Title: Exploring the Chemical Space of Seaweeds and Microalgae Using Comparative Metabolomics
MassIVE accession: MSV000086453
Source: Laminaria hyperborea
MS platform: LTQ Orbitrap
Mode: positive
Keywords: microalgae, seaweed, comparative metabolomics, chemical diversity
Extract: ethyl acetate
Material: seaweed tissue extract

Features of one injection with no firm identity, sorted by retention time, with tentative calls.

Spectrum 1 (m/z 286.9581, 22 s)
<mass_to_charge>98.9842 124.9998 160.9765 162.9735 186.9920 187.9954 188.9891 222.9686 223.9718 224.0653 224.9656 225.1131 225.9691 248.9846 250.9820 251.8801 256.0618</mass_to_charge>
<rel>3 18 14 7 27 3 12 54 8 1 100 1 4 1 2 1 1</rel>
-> Tentative composition C6H13Cl3O4P+. The selected precursor is its M+2 isotope peak.

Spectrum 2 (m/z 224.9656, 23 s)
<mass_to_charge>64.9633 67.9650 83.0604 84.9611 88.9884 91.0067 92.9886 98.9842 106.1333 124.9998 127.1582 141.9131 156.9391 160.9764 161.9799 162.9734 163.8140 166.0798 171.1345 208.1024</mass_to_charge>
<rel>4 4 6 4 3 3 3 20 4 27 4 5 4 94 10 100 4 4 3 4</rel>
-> Likely inorganic or metal-containing ion.

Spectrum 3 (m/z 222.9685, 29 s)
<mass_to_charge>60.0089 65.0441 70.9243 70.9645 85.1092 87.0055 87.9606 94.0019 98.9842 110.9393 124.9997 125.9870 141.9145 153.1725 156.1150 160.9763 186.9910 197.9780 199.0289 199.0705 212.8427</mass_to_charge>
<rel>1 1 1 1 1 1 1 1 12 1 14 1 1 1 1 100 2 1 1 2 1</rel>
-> Tentative composition C4H10Cl2O4P+. May be an in-source fragment.

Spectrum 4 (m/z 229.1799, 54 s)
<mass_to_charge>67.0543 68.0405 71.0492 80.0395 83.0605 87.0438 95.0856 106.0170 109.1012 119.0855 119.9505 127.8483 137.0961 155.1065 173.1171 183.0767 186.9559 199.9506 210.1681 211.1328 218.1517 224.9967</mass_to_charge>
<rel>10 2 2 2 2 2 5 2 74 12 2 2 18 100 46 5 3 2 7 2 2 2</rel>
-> Ion C13H25O3+, likely [M+H]+ of C13H24O3; structure open.

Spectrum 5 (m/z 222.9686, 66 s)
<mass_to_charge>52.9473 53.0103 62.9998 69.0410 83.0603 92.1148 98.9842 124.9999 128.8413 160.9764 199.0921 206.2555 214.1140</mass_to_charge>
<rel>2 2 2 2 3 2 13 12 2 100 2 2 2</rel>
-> Tentative composition C4H10Cl2O4P+. May be an in-source fragment.

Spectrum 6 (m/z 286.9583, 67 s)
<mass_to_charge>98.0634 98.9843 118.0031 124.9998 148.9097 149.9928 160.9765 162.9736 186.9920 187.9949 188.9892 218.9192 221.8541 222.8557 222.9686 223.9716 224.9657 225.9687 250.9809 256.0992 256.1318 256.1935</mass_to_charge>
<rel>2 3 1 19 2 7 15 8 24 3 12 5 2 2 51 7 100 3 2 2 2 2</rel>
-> Composition C6H13Cl3O4P+; not identified further. The selected precursor is its M+2 isotope peak.

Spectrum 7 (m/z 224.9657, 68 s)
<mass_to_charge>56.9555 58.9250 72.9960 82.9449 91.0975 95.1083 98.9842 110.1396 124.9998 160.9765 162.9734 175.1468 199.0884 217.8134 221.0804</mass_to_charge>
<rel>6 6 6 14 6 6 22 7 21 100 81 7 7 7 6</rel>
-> Likely inorganic or metal-containing ion.

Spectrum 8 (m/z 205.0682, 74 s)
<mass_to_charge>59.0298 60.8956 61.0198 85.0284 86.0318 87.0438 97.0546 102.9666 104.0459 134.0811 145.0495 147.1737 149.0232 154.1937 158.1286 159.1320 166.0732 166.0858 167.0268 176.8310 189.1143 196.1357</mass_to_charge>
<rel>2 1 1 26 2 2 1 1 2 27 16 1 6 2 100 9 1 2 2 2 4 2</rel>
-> Tentative composition C6H14NaO6+. The call may need more than this one scan. Some main peaks are unassigned, so the spectrum may be mixed.

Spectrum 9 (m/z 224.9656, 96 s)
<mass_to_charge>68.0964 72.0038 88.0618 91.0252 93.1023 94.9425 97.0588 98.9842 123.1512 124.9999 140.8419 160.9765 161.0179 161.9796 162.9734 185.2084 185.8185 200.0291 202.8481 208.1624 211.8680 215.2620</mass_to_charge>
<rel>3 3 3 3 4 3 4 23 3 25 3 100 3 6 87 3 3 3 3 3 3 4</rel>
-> Likely inorganic or metal-containing ion.

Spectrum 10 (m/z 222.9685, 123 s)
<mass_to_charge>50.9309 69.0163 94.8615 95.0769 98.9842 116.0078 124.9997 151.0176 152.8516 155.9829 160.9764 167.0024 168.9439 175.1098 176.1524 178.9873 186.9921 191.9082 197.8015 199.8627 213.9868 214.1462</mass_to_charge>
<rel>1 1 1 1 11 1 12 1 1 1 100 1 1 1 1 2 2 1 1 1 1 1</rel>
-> Tentative composition C4H10Cl2O4P+. Likely class: Organic phosphoric acids and derivatives. May be an in-source fragment.

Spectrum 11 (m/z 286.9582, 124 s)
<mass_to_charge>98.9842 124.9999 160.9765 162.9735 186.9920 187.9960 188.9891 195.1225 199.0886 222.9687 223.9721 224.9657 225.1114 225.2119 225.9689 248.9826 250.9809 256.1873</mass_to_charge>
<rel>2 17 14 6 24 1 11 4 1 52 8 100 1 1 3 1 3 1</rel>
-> Tentative composition C6H13Cl3O4P+. The selected precursor is its M+2 isotope peak.

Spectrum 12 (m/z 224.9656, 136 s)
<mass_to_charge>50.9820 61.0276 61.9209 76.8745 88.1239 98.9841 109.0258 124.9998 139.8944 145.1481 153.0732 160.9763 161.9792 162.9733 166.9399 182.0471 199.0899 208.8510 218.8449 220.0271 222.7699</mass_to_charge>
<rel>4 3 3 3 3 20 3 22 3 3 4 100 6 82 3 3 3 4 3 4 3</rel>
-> Likely inorganic or metal-containing ion.

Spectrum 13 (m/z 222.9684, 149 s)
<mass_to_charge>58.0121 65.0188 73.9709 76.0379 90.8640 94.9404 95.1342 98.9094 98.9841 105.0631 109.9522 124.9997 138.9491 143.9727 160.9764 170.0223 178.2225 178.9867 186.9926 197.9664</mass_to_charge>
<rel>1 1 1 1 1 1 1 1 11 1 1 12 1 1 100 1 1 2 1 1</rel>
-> Tentative composition C4H10Cl2O4P+. May be an in-source fragment.

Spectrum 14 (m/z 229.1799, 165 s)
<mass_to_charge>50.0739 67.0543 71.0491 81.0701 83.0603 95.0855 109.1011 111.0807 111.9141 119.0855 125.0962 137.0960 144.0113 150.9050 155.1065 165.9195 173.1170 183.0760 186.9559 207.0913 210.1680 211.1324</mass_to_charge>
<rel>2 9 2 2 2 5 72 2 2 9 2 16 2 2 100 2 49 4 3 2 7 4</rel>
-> Ion C13H25O3+, likely [M+H]+ of C13H24O3; structure open.

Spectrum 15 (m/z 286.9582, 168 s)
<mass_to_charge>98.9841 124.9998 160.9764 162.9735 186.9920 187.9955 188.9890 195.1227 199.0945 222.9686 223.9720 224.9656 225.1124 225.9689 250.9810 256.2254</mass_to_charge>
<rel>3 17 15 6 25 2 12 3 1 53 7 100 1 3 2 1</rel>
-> Likely inorganic or metal-containing ion.
